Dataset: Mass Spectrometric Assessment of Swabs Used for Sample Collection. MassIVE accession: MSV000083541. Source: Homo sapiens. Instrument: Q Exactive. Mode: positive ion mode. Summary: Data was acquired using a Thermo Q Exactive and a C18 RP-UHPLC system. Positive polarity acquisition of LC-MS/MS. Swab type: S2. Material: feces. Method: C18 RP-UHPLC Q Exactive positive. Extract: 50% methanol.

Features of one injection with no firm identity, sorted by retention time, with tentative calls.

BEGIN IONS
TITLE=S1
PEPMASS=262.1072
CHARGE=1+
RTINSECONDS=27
84.044 2 C4H6NO+
84.081 3 C5H10N+
86.097 12
87.044 3 C4H7O2+
93.057 2 C6H7N+•
97.065 7 C6H9O+
99.044 2 C5H7O2+
100.076 2 C5H10NO+
104.107 5
118.086 2
128.107 2
141.091 6 C8H13O2+
144.102 2
148.060 3 C5H10NO4+
160.076 2 C10H10NO+
173.012 2
188.071 6 C11H10NO2+
190.050 2 C10H8NO3+
202.087 3 C12H12NO2+
203.093 2
215.057 3 C12H9NO3+•
216.123 8
230.082 9 C13H12NO3+
231.086 2
244.097 4 C14H14NO3+
244.153 2
245.107 3
262.107 100 C14H16NO4+ (precursor)
END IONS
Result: Composition C14H16NO4+; not identified further.

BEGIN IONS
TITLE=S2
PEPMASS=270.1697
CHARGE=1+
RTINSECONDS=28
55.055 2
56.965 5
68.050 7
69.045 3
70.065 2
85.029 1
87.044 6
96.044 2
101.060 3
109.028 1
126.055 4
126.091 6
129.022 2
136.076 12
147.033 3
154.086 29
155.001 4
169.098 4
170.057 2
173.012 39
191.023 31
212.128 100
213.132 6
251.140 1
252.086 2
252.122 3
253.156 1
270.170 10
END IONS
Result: Small ions: 154.086 C8H12NO2+, 136.076 C8H10NO+, 126.091 C7H12NO+, 87.044 C4H7O2+, 68.050 C4H6N+.

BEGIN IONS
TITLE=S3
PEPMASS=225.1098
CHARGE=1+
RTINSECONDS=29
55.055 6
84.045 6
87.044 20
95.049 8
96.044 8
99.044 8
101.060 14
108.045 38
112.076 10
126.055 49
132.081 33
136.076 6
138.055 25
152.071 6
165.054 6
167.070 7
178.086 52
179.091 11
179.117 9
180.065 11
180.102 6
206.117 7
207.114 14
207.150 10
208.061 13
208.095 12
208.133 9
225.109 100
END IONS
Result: Small ions: 152.071 C8H10NO2+, 132.081 C9H10N+, 101.060 C5H9O2+, 99.044 C5H7O2+, 87.044 C4H7O2+, 55.055 C4H7+.

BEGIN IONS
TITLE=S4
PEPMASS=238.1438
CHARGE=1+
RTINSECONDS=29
55.055 8 C4H7+
70.065 3 C4H8N+
81.034 2 C5H5O+
83.049 5 C5H7O+
84.081 3 C5H10N+
87.044 8 C4H7O2+
101.060 13 C5H9O2+
108.081 3 C7H10N+
116.071 5 C5H10NO2+
120.081 9 C8H10N+
124.039 2 C6H6NO2+
124.076 2 C7H10NO+
136.076 3 C8H10NO+
137.108 3
138.055 5 C7H8NO2+
138.092 27 C8H12NO+
139.086 2
152.071 11 C8H10NO2+
152.107 3 C9H14NO+
174.091 3 C11H12NO+
178.086 4 C10H12NO2+
180.102 3 C10H14NO2+
192.065 6
192.102 15 C11H14NO2+
220.097 13
220.134 3 C13H18NO2+
221.128 4
238.144 100 C13H20NO3+ (precursor)
END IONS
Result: Ion C13H20NO3+, likely [M+H]+ of C13H19NO3; structure open.
Chance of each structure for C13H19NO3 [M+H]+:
7-Angelylretronecine, CC=C(C)C(=O)OC1CCN2CC=C(CO)C12, p=0.28
CC=C(C)C(=O)OCC1=CCC2CCC(O)N12, p=0.06
CC=C(C)C(=O)OCC1=CCN2CC(O)CC12, p=0.04
not listed, p=0.62

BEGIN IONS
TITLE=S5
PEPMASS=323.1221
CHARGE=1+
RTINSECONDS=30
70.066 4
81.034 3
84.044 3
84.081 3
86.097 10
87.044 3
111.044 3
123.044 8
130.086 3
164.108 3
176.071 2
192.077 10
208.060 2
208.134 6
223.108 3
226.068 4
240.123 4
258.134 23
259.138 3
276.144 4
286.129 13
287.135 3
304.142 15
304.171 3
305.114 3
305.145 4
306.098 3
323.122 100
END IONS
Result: Small ions: 130.086 C6H12NO2+, 123.044 C7H7O2+, 111.044 C6H7O2+, 87.044 C4H7O2+, 86.097 C5H12N+, 84.081 C5H10N+, 84.044 C4H6NO+, 81.034 C5H5O+, 70.066 C4H8N+.

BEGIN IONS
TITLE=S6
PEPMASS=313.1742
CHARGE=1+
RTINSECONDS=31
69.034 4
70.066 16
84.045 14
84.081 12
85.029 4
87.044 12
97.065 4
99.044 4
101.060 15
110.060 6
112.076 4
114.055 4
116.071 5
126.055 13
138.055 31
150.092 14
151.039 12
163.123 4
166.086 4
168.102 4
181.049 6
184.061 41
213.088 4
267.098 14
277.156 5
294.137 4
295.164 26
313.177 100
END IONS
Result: Losses from the precursor: H2O to 295.164. Small ions: 163.123 C10H15N2+, 150.092 C9H12NO+, 126.055 C6H8NO2+, 116.071 C5H10NO2+, 114.055 C5H8NO2+, 112.076 C6H10NO+, 110.060 C6H8NO+, 101.060 C5H9O2+, 99.044 C5H7O2+, 97.065 C6H9O+, 87.044 C4H7O2+, 85.029 C4H5O2+, 84.081 C5H10N+, 84.045 C4H6NO+, 70.066 C4H8N+, 69.034 C4H5O+.

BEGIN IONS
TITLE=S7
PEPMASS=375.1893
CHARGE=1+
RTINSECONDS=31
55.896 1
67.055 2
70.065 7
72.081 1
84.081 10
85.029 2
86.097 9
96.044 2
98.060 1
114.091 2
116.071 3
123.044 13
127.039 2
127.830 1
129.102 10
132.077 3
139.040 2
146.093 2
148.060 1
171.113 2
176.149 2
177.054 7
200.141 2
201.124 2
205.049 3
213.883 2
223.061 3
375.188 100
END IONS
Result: Small ions: 139.040 C7H7O3+, 129.102 C6H13N2O+, 123.044 C7H7O2+, 116.071 C5H10NO2+, 98.060 C5H8NO+, 96.044 C5H6NO+, 86.097 C5H12N+, 85.029 C4H5O2+, 84.081 C5H10N+, 72.081 C4H10N+, 70.065 C4H8N+, 67.055 C5H7+.

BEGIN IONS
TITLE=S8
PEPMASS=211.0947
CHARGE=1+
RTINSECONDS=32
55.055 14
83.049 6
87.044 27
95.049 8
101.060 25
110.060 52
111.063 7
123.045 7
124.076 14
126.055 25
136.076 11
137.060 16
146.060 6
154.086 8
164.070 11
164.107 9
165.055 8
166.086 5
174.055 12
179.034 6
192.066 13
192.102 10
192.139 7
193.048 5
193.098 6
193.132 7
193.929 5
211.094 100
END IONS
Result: Small ions: 136.076 C8H10NO+, 101.060 C5H9O2+, 95.049 C6H7O+, 87.044 C4H7O2+, 83.049 C5H7O+, 55.055 C4H7+.

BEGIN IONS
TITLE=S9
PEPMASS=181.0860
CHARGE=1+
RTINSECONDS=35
56.965 23
71.050 30 C4H7O+
79.054 15 C6H7+
91.054 21 C7H7+
93.070 38 C7H9+
95.049 23 C6H7O+
97.065 16 C6H9O+
99.044 34 C5H7O2+
107.049 15 C7H7O+
107.086 25 C8H11+
109.065 12 C7H9O+
111.044 16 C6H7O2+
111.081 17 C7H11O+
112.076 76
121.065 42 C8H9O+
123.044 12 C7H7O2+
135.045 20 C8H7O2+
135.081 100 C9H11O+
136.076 15
137.060 46 C8H9O2+
139.075 42 C8H11O2+
151.076 15 C9H11O2+
153.055 17 C8H9O3+
163.039 13
163.075 66 C10H11O2+
163.123 15
164.107 13
181.086 96 C10H13O3+ (precursor)
END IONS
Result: Ion C10H13O3+, likely [M+H]+ of C10H12O3; structure open. A better scan would help confirm this.
Chance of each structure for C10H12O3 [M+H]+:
Coniferyl alcohol, COc1cc(C=CCO)ccc1O, p=0.05
not listed, p=0.95

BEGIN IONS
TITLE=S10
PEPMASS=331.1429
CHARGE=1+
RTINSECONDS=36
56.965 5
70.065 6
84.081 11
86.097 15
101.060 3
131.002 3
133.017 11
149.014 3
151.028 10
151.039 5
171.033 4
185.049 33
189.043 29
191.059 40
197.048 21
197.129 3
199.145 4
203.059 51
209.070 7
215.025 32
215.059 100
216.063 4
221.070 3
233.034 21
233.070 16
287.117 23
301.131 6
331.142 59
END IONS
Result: Small ions: 86.097 C5H12N+, 84.081 C5H10N+, 70.065 C4H8N+. Formula candidates: C13H23N4O4S+ (74% of fragment height).

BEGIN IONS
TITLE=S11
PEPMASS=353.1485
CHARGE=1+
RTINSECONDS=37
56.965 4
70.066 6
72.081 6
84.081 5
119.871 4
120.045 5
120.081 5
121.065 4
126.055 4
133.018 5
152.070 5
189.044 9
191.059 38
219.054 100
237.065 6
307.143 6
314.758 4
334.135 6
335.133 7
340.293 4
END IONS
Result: Small ions: 84.081 C5H10N+, 72.081 C4H10N+, 70.066 C4H8N+.

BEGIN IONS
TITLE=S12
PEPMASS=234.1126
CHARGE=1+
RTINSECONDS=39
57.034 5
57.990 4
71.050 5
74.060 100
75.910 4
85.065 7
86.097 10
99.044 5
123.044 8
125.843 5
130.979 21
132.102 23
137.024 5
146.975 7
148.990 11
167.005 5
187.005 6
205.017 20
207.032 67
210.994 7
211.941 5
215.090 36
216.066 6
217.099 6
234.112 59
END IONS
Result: Tentative composition C13H16NO3+.

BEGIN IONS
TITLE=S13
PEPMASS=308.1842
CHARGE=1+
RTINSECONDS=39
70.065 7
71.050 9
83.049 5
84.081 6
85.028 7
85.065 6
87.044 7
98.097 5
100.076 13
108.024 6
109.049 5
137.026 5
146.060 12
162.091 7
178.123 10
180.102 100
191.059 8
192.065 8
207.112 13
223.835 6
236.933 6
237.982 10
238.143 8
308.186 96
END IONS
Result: Small ions: 100.076 C5H10NO+, 98.097 C6H12N+, 87.044 C4H7O2+, 85.065 C5H9O+, 85.028 C4H5O2+, 84.081 C5H10N+, 83.049 C5H7O+, 71.050 C4H7O+, 70.065 C4H8N+. Formula candidates: C17H26NO4+ (69% of fragment height).

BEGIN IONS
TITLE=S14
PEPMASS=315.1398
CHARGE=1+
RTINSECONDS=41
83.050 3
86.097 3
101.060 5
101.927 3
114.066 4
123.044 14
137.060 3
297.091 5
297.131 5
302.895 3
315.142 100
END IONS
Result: Losses from the precursor: H2O to 297.131. Small ions: 123.044 C7H7O2+, 114.066 C4H8N3O+, 101.060 C5H9O2+, 86.097 C5H12N+, 83.050 C5H7O+.

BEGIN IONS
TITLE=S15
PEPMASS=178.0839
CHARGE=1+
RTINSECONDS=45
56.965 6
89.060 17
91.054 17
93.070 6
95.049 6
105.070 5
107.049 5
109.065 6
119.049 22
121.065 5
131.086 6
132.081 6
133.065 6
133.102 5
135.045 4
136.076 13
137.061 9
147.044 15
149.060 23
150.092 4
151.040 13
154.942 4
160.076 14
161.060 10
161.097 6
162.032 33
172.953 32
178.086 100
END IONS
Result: Small ions: 136.076 C8H10NO+, 109.065 C7H9O+, 95.049 C6H7O+, 93.070 C7H9+, 89.060 C4H9O2+.

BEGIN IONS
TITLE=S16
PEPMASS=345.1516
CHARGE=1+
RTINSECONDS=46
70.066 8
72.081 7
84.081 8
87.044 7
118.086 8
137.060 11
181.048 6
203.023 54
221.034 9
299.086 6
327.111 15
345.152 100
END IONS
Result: Small ions: 118.086 C5H12NO2+, 87.044 C4H7O2+, 84.081 C5H10N+, 72.081 C4H10N+, 70.066 C4H8N+.

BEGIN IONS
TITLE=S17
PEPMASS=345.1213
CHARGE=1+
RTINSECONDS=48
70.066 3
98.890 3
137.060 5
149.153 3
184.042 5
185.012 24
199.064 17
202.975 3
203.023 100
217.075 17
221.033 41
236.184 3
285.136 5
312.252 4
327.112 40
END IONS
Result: Losses from the precursor: H2O to 327.112, C6H10O4 to 199.064. Formula candidates: C12H27O7P2+ (75% of fragment height). Top candidate: [M+H]+ of C12H26O7P2. Assuming C12H27O7P2+: fragments: 327.112 C12H25O6P2+, 221.033 C4H15O6P2+, 217.075 C6H19O4P2+, 203.023 C4H13O5P2+, 199.064 C6H17O3P2+, 185.012 C4H11O4P2+, 137.060 C8H9O2+.

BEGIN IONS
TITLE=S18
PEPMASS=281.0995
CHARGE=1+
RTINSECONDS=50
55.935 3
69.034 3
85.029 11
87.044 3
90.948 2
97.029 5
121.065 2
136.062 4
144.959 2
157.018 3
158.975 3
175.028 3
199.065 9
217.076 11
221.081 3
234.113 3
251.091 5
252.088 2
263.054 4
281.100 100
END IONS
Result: Small ions: 136.062 C5H6N5+, 121.065 C8H9O+, 97.029 C5H5O2+, 87.044 C4H7O2+, 85.029 C4H5O2+, 69.034 C4H5O+.

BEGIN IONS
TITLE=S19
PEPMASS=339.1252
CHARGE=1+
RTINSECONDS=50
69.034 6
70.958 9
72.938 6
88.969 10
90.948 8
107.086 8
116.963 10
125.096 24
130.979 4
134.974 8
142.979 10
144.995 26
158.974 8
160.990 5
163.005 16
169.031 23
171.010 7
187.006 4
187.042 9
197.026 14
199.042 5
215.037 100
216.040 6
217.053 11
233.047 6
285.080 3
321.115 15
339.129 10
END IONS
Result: Reads as iron adduct ion (FeC16H27O4+).
